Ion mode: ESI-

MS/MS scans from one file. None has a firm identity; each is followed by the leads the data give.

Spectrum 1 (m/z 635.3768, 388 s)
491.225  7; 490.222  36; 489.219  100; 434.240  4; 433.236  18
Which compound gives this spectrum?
Best ion formula, uncertain: C31H57NO10P-. The selected precursor is its M+1 isotope peak.

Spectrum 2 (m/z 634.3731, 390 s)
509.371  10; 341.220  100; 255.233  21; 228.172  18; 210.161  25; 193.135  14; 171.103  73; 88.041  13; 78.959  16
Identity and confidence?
The ion is C31H57NO10P-. This scan alone may not settle the call.

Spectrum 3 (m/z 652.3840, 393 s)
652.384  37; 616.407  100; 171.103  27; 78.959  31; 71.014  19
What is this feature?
Likely the lipid HexCer 26:2;O4 (C32H59NO10, [M+Cl]-). This ion alone may not settle the call. Confidence 0.74.
Assigned peaks: 71.014 = C3H3O2-; 78.959 = CClO2-; 171.103 = C9H15O3-; 616.407 = C32H58NO10-; 652.384 = precursor

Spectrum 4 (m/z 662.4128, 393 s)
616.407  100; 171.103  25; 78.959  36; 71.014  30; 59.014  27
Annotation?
Best ion formula, uncertain: C33H60NO12-. This scan alone may not settle the call. Confidence 0.79.
Assigned peaks: 59.014 = C2H3O2-; 71.014 = C3H3O2-; 171.103 = C9H15O3-; 616.407 = C32H58NO10-

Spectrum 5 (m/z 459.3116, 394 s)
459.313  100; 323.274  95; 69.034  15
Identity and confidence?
The ion is C28H43O5-. Confidence 0.94.
Assigned peaks: 69.034 = C4H5O-; 323.274 = C24H35-; 459.313 = precursor

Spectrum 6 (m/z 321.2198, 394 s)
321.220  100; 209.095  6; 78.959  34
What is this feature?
C16H34O4P-; most likely C16H35O4P as [M-H]-. No structure assigned. Likely class: Organic phosphoric acids and derivatives. Confidence 0.98.
Assigned peaks: 78.959 = O3P-; 209.095 = C8H18O4P-; 321.220 = precursor
Candidates for C16H35O4P [M-H]-, with the chance of each: Bis(2-ethylhexyl) phosphate, CCCCC(CC)COP(=O)(O)OCC(CC)CCCC (0.30); dioctyl hydrogen phosphate, CCCCCCCCOP(=O)(O)OCCCCCCCC (0.09); bis(6-methylheptyl) hydrogen phosphate, CC(C)CCCCCOP(=O)(O)OCCCCCC(C)C (0.06); other (0.55)

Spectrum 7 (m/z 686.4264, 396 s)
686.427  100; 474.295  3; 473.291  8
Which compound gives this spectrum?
C34H61ClN5O7-; most likely C34H61N5O7 as [M+Cl]-. No structure assigned. This scan alone may not settle the call. Confidence 0.78.
Assigned peaks: 473.291 = C23H42ClN4O4-; 686.427 = precursor

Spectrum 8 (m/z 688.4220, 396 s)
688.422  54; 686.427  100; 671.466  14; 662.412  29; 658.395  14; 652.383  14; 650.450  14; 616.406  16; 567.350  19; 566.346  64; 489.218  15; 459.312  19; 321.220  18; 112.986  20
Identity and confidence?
Best ion formula, uncertain: C35H63NO10P-. This scan alone may not settle the call.

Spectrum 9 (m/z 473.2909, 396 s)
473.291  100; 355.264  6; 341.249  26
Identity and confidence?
C28H41O6-; most likely C28H42O6 as [M-H]-. No structure assigned. Confidence 0.88.
Assigned peaks: 341.249 = C23H33O2-; 355.264 = C24H35O2-; 473.291 = precursor

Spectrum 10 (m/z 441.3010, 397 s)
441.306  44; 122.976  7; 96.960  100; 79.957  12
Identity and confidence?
Best ion formula, uncertain: C28H41O4-. This ion alone may not settle the call.

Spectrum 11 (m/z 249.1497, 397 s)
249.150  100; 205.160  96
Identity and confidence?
C15H21O3-; most likely C15H22O3 as [M-H]-. No structure assigned. Confidence 0.99.
Assigned peaks: 205.160 = C14H21O-; 249.150 = precursor

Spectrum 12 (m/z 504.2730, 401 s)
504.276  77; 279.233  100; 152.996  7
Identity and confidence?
C24H43NO8P-; most likely C24H44NO8P as [M-H]-. No structure assigned. Likely class: Glycerophospholipids. Confidence 0.99.
Assigned peaks: 152.996 = C3H6O5P-; 279.233 = C18H31O2-; 504.276 = precursor
Candidates for C24H44NO8P [M-H]-, with the chance of each: CCCCCC=CCC=CCCCCCCCC(=O)OCC(O)COP(=O)(O)OCCNC=O (in silico) (0.18); CCCCC=CCC=CCCCCCCCC(=O)NCCOP(=O)(O)OCC(O)COC(C)=O (0.06); other (0.76)

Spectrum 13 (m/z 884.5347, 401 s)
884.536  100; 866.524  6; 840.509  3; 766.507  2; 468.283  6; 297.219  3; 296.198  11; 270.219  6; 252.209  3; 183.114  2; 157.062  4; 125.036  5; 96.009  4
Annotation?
Losses from the precursor: H2O to 866.524. Low-mass fragments fit 157.062 C6H9N2O3-, 125.036 C5H5N2O2-, 96.009 C4H2NO2-.

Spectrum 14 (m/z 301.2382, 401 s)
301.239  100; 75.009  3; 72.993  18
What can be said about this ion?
C17H33O4-; most likely C17H34O4 as [M-H]-. No structure assigned. Likely class: Fatty Acyls. Confidence 0.98.
Assigned peaks: 72.993 = C2HO3-; 75.009 = C2H3O3-; 301.239 = precursor
Candidates for C17H34O4 [M-H]-, with the chance of each: CCCCCCCCCCCCCCC(O)C(O)C(=O)O (in silico) (0.09); 2-(1-methoxytetradecan-2-yloxy)acetic acid, CCCCCCCCCCCCC(COC)OCC(=O)O (0.04); other (0.87)

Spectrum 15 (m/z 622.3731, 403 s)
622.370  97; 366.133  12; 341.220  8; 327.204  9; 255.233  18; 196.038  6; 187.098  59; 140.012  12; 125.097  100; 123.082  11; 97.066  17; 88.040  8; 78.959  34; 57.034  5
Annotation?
Tentatively the lipid PE 25:1;O2 (C30H58NO10P, [M-H]-). Confidence 0.63.
Assigned peaks: 57.034 = C3H5O-; 78.959 = O3P-; 88.040 = C3H6NO2-; 97.066 = C6H9O-; 123.082 = C8H11O-; 125.097 = C8H13O-; 140.012 = C2H7NO4P-; 187.098 = C9H15O4-; 196.038 = C5H11NO5P-; 255.233 = C16H31O2-; 366.133 = C14H25NO8P-; 622.370 = precursor

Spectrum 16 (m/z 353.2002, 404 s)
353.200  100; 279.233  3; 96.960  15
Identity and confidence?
C16H33O6S-; most likely C14H30O4S as [M+CH3COO]-. No structure assigned. Likely class: Organic sulfuric acids and derivatives. This ion alone may not settle the call. Confidence 0.88.
Assigned peaks: 96.960 = HO4S-; 353.200 = precursor

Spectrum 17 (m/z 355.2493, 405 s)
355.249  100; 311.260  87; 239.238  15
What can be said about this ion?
C20H35O5-; most likely C20H36O5 as [M-H]-. No structure assigned. Confidence 0.98.
Assigned peaks: 239.238 = C16H31O-; 311.260 = C19H35O3-; 355.249 = precursor

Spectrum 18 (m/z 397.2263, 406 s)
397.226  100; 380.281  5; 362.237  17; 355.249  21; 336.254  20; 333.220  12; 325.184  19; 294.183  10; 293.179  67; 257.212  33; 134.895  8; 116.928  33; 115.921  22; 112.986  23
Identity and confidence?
Probably not a sample metabolite as such: iron adduct ion, FeC18H37N4O2-. Confidence 0.55.

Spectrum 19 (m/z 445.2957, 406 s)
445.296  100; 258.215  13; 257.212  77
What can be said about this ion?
C27H41O5-; most likely C27H42O5 as [M-H]-. No structure assigned. This scan alone may not settle the call. Confidence 0.92.
Assigned peaks: 257.212 = C15H29O3-; 445.296 = precursor
Candidates for C27H42O5 [M-H]-, with the chance of each: CC(C)CCCC(C)C1CCC2C(C(=O)O)C(C3(C)CCC(=O)C=C3C(=O)O)CCC12C (0.28); other (0.72)

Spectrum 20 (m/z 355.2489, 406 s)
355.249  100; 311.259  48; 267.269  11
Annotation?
C20H35O5-; most likely C20H36O5 as [M-H]-. No structure assigned. Confidence 0.99.
Assigned peaks: 267.269 = C18H35O-; 311.259 = C19H35O3-; 355.249 = precursor

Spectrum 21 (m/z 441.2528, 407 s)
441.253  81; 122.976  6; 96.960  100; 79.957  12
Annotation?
Tentatively CCCCCCCCCCCCOCCOCCOCCOCCOS(=O)(=O)O or a related isomer (C20H42O8S, [M-H]-). Likely class: Organic sulfuric acids and derivatives. Confidence 0.59.
Assigned peaks: 96.960 = HO4S-; 122.976 = C2H3O4S-; 441.253 = precursor
Candidates for C20H42O8S [M-H]-, with the chance of each: CCCCCCCCCCCCOCCOCCOCCOCCOS(=O)(=O)O (0.59); other (0.41)

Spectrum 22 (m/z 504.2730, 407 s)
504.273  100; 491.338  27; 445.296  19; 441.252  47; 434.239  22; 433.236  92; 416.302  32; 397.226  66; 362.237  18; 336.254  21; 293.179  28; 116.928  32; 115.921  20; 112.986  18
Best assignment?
The ion is C24H43NO8P-. This scan alone may not settle the call.

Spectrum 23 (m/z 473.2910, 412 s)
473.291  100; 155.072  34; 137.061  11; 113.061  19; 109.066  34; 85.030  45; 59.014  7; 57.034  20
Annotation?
Tentatively Ambruticin, CCC1OC(C(C)=CC(C)C=CC2C(C)C2C=CC2OC(CC(=O)O)CC(O)C2O)CC=C1C (C28H42O6, [M-H]-). Likely class: Organooxygen compounds. Confidence 0.56.
Assigned peaks: 57.034 = C3H5O-; 59.014 = C2H3O2-; 85.030 = C4H5O2-; 109.066 = C7H9O-; 113.061 = C6H9O2-; 137.061 = C8H9O2-; 155.072 = C8H11O3-; 473.291 = precursor
Candidates for C28H42O6 [M-H]-, with the chance of each: Ambruticin, CCC1OC(C(C)=CC(C)C=CC2C(C)C2C=CC2OC(CC(=O)O)CC(O)C2O)CC=C1C (0.56); other (0.44)

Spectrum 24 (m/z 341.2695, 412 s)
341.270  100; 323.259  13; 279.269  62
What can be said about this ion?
C20H37O4-; most likely C20H38O4 as [M-H]-. No structure assigned. Likely class: Fatty Acyls. Confidence 0.99.
Assigned peaks: 279.269 = C19H35O-; 323.259 = C20H35O3-; 341.270 = precursor
Candidates for C20H38O4 [M-H]-, with the chance of each: Eicosanedioic acid, O=C(O)CCCCCCCCCCCCCCCCCCC(=O)O (0.15); 2,6,10,14-tetramethylhexadecanedioic acid, CC(CCCC(C)CCCC(C)C(=O)O)CCCC(C)CC(=O)O (0.08); other (0.77)

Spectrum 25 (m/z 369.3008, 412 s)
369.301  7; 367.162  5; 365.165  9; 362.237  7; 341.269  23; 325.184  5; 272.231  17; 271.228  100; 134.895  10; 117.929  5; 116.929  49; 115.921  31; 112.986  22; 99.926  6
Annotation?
Best ion formula, uncertain: C22H41O4-. Much of the strong signal is not assigned to this ion.

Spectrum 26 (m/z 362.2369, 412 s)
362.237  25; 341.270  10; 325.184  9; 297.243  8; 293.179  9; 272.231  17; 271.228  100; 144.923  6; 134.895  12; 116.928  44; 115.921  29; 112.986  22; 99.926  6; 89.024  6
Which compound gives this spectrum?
The ion is C18H36NO4S-. This scan alone may not settle the call. Much of the strong signal is not assigned to this ion.

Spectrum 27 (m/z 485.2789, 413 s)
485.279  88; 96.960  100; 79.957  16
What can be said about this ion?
Tentatively C12-alkyl-5-ethoxy-sulfate, CCCCCCCCCCCCOCCOCCOCCOCCOCCOS(=O)(=O)O or a related isomer (C22H46O9S, [M-H]-). Likely class: Organic sulfuric acids and derivatives. Confidence 0.51.
Assigned peaks: 96.960 = HO4S-; 485.279 = precursor
Candidates for C22H46O9S [M-H]-, with the chance of each: C12-alkyl-5-ethoxy-sulfate, CCCCCCCCCCCCOCCOCCOCCOCCOCCOS(=O)(=O)O (0.51); other (0.49)

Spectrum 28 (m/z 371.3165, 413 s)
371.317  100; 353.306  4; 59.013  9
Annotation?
The ion is C22H43O4-. Confidence 1.00.
Assigned peaks: 59.013 = C2H3O2-; 353.306 = C22H41O3-; 371.317 = precursor

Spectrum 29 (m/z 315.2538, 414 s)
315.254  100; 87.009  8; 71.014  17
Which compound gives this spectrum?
C18H35O4-; most likely C18H36O4 as [M-H]-. No structure assigned. Confidence 0.85.
Assigned peaks: 71.014 = C3H3O2-; 87.009 = C3H3O3-; 315.254 = precursor
